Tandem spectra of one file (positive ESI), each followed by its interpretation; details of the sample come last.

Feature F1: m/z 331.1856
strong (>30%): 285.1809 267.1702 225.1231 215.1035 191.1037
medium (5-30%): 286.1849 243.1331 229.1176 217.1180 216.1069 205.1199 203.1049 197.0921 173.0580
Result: Tentatively Carnosol, CC(C)c1cc2c(c(O)c1O)C13CCCC(C)(C)C1CC2OC3=O or a related isomer (C20H26O4, [M+H]+). This scan alone may not settle the call. Estimated probability 0.55. tR 397 s.
Peaks: 285.1809 = C19H25O2+ loss of CH2O2; 267.1702 = C19H23O+ loss of CH2O2 + H2O; 225.1231 = C16H17O+; 215.1035 = C14H15O2+; 205.1199 = C13H17O2+; 203.1049 = C13H15O2+; 191.1037 = C12H15O2+; 173.0580 = C11H9O2+
Candidates for C20H26O4 [M+H]+, with the chance of each: Carnosol, CC(C)c1cc2c(c(O)c1O)C13CCCC(C)(C)C1CC2OC3=O (0.30); CC(C)c1cc(O)c2c(c1O)C1CC3C(C)(C)CCCC23C(=O)O1 (0.12); CC(C)c1c(O)cc2c(c1O)C1CC3C(C)(C)CCCC23C(=O)O1 (0.04); CC(C)c1cc2c(c(O)c1O)C1C3CCC(C)(C)C1CC2OC3=O (0.03); other (0.51)

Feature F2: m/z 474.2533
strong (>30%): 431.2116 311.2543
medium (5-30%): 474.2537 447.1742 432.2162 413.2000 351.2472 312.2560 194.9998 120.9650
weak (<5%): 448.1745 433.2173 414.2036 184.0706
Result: A weak lead: LPE 16:1, C21H42NO7P, [M+Na]+. Estimated probability 0.52. tR 393 s.
Peaks: 474.2537 = precursor; 431.2116 = C19H37NaO7P+ loss of C2H5N; 413.2000 = C19H35NaO6P+ loss of C2H7NO; 351.2472 = C19H36NaO4+; 194.9998 = C3H9NaO6P+

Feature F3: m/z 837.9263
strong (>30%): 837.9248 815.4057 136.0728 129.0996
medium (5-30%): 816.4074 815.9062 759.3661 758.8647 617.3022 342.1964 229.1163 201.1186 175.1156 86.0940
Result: Not annotated. tR 312 s.

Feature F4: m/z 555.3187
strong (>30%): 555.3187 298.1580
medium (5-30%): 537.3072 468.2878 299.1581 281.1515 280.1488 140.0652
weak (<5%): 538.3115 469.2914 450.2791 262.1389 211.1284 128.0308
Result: Ion C26H48N2NaO9+, likely [M+Na]+ of C26H48N2O9; structure open. Another ion of the same compound would help confirm this. Estimated probability 0.89. tR 375 s.
Peaks: 555.3187 = precursor; 537.3072 = C26H46N2NaO8+ loss of H2O; 280.1488 = C13H23NNaO4+; 128.0308 = C3H7NNaO3+

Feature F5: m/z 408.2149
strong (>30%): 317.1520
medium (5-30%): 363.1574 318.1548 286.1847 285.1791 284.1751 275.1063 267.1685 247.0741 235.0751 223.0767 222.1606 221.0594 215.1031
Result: Precursor loses C2H7N to 363.1574, C3H9NO2 to 317.1520. tR 310 s.

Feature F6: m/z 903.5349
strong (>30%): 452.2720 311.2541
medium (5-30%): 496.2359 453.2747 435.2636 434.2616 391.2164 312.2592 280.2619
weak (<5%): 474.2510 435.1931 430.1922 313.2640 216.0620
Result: Ion formula probably C42H85N2O14P2+. Class: Glycerophospholipids. Estimated probability 0.82. tR 393 s.
Peaks: 311.2541 = C19H35O3+; 280.2619 = C18H34NO+

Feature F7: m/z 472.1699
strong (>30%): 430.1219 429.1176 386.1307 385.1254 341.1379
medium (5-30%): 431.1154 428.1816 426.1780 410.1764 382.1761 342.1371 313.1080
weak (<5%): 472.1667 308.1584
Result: Ion formula probably C23H31NNaO6S+. Another ion of the same compound would help confirm this. Estimated probability 0.68. tR 353 s.
Peaks: 472.1667 = precursor; 430.1219 = C20H25NNaO6S+ loss of C3H6; 428.1816 = C22H31NNaO4S+ loss of CO2; 410.1764 = C22H29NNaO3S+ loss of CH2O3; 382.1761 = C21H29NNaO2S+ loss of C2H2O4; 308.1584 = C18H23NNaO2+

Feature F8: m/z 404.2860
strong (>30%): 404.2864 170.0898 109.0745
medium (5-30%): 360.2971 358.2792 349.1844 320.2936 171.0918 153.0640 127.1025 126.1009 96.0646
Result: Ion formula probably C23H38N3O3+. Estimated probability 0.68. tR 364 s.
Peaks: 404.2864 = precursor; 360.2971 = C22H38N3O+ loss of CO2; 358.2792 = C22H36N3O+ loss of CH2O2; 320.2936 = C21H38NO+ loss of C2N2O2; 170.0898 = C7H12N3O2+; 153.0640 = C7H9N2O2+; 126.1009 = C6H12N3+; 109.0745 = C6H9N2+

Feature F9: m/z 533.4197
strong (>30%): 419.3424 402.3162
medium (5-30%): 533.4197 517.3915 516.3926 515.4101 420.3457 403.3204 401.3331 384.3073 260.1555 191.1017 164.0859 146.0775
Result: Precursor loses NH3 to 516.3926, H2O to 515.4101. tR 340 s.

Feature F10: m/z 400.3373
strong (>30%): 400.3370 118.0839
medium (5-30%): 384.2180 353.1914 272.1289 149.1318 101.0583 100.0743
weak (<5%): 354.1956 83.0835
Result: Ion formula probably C23H46NO4+. Estimated probability 0.72. tR 358 s.
Peaks: 400.3370 = precursor; 149.1318 = C11H17+; 118.0839 = C5H12NO2+; 101.0583 = C5H9O2+; 100.0743 = C5H10NO+; 83.0835 = C6H11+

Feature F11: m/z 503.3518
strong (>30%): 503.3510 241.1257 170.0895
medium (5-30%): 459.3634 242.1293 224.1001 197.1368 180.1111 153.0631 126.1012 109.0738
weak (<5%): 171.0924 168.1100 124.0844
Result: Ion C28H47N4O4+, likely [M+H]+ of C28H46N4O4; structure open. This scan alone may not settle the call. Estimated probability 0.87. tR 390 s.
Peaks: 503.3510 = precursor; 459.3634 = C27H47N4O2+ loss of CO2; 241.1257 = C10H17N4O3+; 224.1001 = C10H14N3O3+; 197.1368 = C9H17N4O+; 180.1111 = C9H14N3O+; 170.0895 = C7H12N3O2+; 168.1100 = C8H14N3O+; 153.0631 = C7H9N2O2+; 126.1012 = C6H12N3+; 124.0844 = C6H10N3+; 109.0738 = C6H9N2+
Candidates for C28H46N4O4 [M+H]+, with the chance of each: CCCCCC=CCC=CCCCCCCCC(=O)NCCC(=O)NC(Cc1cncn1C)C(=O)O (in silico) (0.18); other (0.82)

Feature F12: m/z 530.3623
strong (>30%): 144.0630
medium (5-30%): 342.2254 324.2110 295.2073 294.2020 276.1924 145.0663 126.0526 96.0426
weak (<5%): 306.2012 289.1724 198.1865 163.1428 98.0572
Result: Ion formula probably C28H52NO8+. Estimated probability 0.51. tR 387 s.
Peaks: 342.2254 = C18H32NO5+; 294.2020 = C17H28NO3+; 276.1924 = C17H26NO2+; 144.0630 = C6H10NO3+; 126.0526 = C6H8NO2+; 96.0426 = C5H6NO+

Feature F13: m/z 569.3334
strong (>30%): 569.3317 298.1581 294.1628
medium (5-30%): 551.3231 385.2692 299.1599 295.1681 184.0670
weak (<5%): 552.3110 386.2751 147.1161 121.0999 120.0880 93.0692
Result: Ion C27H50N2NaO9+, likely [M+Na]+ of C27H50N2O9; structure open. Estimated probability 0.83. tR 396 s.
Peaks: 569.3317 = precursor; 552.3110 = C27H47NNaO9+ loss of NH3; 551.3231 = C27H48N2NaO8+ loss of H2O; 294.1628 = C14H25NNaO4+; 147.1161 = C11H15+; 121.0999 = C9H13+; 93.0692 = C7H9+

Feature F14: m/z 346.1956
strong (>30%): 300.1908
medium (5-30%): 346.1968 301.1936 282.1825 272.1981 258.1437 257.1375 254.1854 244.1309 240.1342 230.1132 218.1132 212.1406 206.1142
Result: Tentative formulas, best first: C15H28N3O6+ 0.40. Precursor loses CH2O2 to 300.1908. tR 315 s.

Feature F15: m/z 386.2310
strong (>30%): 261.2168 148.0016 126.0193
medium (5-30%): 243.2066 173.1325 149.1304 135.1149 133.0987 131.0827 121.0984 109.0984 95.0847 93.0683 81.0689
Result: A weak lead: FA 18:3 amide of taurine, C20H35NO4S, [M+H]+. Estimated probability 0.78. tR 394 s.
Peaks: 261.2168 = C18H29O+; 243.2066 = C18H27+; 173.1325 = C13H17+; 149.1304 = C11H17+; 135.1149 = C10H15+; 133.0987 = C10H13+; 126.0193 = C2H8NO3S+; 95.0847 = C7H11+; 93.0683 = C7H9+; 81.0689 = C6H9+

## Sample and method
Source given for the study: food metagenome
Instrument: maXis
Method: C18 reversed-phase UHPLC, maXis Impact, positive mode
Extract: ethanol
Material: turkey
Dataset: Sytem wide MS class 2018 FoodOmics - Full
